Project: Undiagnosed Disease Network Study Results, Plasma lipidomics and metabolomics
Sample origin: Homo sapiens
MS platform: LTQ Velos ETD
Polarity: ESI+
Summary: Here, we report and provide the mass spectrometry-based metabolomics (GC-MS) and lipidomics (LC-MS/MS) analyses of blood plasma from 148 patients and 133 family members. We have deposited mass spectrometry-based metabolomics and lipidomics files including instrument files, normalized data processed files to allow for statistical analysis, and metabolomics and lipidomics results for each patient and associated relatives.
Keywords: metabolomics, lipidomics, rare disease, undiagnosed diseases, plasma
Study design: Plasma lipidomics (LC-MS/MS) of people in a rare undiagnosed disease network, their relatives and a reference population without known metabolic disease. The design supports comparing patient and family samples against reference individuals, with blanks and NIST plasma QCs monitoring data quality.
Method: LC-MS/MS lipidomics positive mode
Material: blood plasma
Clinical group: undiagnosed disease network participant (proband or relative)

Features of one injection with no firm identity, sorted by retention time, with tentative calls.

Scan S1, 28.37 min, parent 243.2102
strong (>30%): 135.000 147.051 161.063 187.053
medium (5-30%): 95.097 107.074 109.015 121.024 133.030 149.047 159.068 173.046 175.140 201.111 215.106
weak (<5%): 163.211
Ion formula C18H27+; adduct and structure open. This scan alone may not settle the call. Much of the strong signal is not assigned to this ion.

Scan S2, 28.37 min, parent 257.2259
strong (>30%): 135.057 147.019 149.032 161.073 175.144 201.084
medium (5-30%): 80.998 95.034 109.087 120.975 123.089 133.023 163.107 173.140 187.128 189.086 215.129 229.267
Ion formula C19H29+; adduct and structure open. This scan alone may not settle the call. Much of the strong signal is not assigned to this ion.

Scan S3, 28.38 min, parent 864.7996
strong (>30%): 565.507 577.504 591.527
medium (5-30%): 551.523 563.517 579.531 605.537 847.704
Best ion formula, uncertain: C54H106NO6+. This scan alone may not settle the call.

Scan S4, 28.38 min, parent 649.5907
strong (>30%): 649.593 [precursor]
medium (5-30%): 95.085 [C7H11+] 109.101 [C8H13+] 121.101 [C9H13+] 123.117 [C9H15+] 135.117 [C10H15+] 149.133 [C11H17+] 163.148 [C12H19+] 301.289 [C22H37+] 319.263 [C21H35O2+] 321.279 [C21H37O2+] 327.305 [C24H39+] 329.321 [C24H41+] 333.279 [C22H37O2+] 341.320 [C25H41+] 347.295 [C23H39O2+] 361.311 [C24H41O2+] 373.310 [C25H41O2+] 387.326 [C26H43O2+] 441.373 [C30H49O2+]
weak (<5%): 313.289 [C23H37+] 335.295 [C22H39O2+]
Best ion formula, uncertain: C45H77O2+. Estimated probability 0.77.

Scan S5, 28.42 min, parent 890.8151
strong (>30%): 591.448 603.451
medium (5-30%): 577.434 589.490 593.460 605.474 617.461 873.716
Best ion formula, uncertain: C56H108NO6+. Much of the strong signal is not assigned to this ion.

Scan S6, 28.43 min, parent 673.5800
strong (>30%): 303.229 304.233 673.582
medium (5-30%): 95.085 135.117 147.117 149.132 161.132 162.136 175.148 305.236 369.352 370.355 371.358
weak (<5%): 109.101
Best ion formula, uncertain: C45H76NaO2+. The selected precursor is its M+2 isotope peak.

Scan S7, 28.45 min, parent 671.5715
strong (>30%): 303.229 [C18H32NaO2+] 671.574 [precursor]
medium (5-30%): 369.352 [C27H45+]
weak (<5%): 147.117 [C11H15+] 161.132 [C12H17+]
Tentatively the lipid CE 18:2 (C45H76O2, [M+Na]+). Estimated probability 0.58.

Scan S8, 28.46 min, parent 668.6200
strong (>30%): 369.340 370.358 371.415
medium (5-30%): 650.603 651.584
Best ion formula, uncertain: C41H82NO5+. This scan alone may not settle the call.

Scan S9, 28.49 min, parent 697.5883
strong (>30%): 329.245 [C20H34NaO2+] 697.590 [precursor]
medium (5-30%): 369.352 [C27H45+]
Likely formula C47H78O2 ([M+Na]+, ion C47H78NaO2+). Likely class: Steroids and steroid derivatives. Estimated probability 0.95.

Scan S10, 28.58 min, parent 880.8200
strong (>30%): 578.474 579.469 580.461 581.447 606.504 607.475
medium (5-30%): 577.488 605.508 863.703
Best ion formula, uncertain: C55H108NO6+. The selected precursor is its M+2 isotope peak.

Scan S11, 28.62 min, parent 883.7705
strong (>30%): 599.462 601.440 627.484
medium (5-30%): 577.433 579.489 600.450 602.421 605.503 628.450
Ion formula C55H104NaO6+; adduct and structure open. This scan alone may not settle the call.

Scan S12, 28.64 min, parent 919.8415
strong (>30%): 619.688 [C42H87N2+] 620.635 [C41H82NO2+] 646.674
medium (5-30%): 577.586 578.502 [C35H66N2O4+•] 591.620 [C39H79N2O+] 592.617 603.620 [C40H79N2O+] 604.602 [C40H78NO2+] 605.664 621.768 622.571 631.648 [C42H83N2O+] 632.580 [C37H78NO6+] 636.624 645.577 [C37H77N2O6+] 648.703 [C44H90NO+] 674.566 859.812 [C56H107O5+ (CH4N2O lost)] 900.970 901.897 902.914
Best ion formula, uncertain: C57H111N2O6+. This ion alone may not settle the call. Estimated probability 0.77.

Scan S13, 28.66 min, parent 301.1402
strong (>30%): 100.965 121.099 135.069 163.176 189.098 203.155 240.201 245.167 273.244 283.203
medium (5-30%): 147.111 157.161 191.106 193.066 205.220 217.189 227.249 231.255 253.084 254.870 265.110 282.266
Ion formula C16H22NaO4+; adduct and structure open. This scan alone may not settle the call.

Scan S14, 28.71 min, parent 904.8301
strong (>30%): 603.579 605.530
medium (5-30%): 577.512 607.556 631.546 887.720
Best ion formula, uncertain: C57H110NO6+. Much of the strong signal is not assigned to this ion.

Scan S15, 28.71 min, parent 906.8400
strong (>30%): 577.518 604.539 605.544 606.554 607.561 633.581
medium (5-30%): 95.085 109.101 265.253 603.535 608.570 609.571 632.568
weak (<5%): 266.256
Best ion formula, uncertain: C57H110NO6+. The selected precursor is its M+2 isotope peak.

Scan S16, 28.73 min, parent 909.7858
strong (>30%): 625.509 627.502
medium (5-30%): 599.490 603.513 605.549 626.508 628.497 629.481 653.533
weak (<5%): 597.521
Ion formula C57H106NaO6+; adduct and structure open. This scan alone may not settle the call.

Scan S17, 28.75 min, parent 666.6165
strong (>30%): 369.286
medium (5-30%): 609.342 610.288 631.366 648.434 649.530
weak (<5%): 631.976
Best ion formula, uncertain: C45H80NO2+. This scan alone may not settle the call. Much of the strong signal is not assigned to this ion.

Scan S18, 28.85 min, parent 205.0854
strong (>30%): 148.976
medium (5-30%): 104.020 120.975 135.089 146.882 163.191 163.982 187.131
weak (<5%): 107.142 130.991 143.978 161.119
Ion formula C12H13O3+; adduct and structure open. This scan alone may not settle the call. Much of the strong signal is not assigned to this ion.

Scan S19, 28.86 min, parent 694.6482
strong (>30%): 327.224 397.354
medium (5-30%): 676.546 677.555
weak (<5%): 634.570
Best ion formula, uncertain: C47H84NO2+. This scan alone may not settle the call. Much of the strong signal is not assigned to this ion.

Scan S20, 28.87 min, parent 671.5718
strong (>30%): 303.230 [C18H32NaO2+] 671.574 [precursor]
medium (5-30%): 369.352 [C27H45+]
weak (<5%): 147.117 [C11H15+] 161.133 [C12H17+]
Tentatively the lipid CE 18:2 (C45H76O2, [M+Na]+). Estimated probability 0.58.

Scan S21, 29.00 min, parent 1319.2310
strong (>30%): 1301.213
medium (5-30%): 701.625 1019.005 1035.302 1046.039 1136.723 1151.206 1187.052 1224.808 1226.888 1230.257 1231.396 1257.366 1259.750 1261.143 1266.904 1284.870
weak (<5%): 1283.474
Ion formula C90H160NO4+; adduct and structure open. This ion alone may not settle the call.

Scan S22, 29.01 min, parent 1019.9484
strong (>30%): 369.352 [C27H45+] 1019.951 [precursor]
medium (5-30%): 95.085 [C7H11+] 109.101 [C8H13+] 123.117 [C9H15+] 135.117 [C10H15+] 147.117 [C11H15+] 149.133 [C11H17+] 161.132 [C12H17+] 163.149 [C12H19+] 175.148 [C13H19+] 689.623 [C48H81O2+] 697.664 [C51H85+] 737.698 [C54H89+]
weak (<5%): 121.101 [C9H13+] 133.101 [C10H13+] 243.212 [C18H27+] 247.242 [C18H31+] 287.272 301.290 367.336 [C27H43+] 743.672 [C52H87O2+]
Likely formula C72H122O2 ([M+H]+, ion C72H123O2+). This scan alone may not settle the call. Estimated probability 0.71.
Chance of each structure for C72H122O2 [M+H]+: CC(C)CCCC(C)C1CCC2C3CC=C4CC(CCCCCCCCC=CCCCCCCCC(=O)OC5CCC6(C)C(=CCC7C6CCC6(C)C(C(C)CCCC(C)C)CCC76)C5)CCC4(C)C3CCC12C 0.25 | something else 0.75
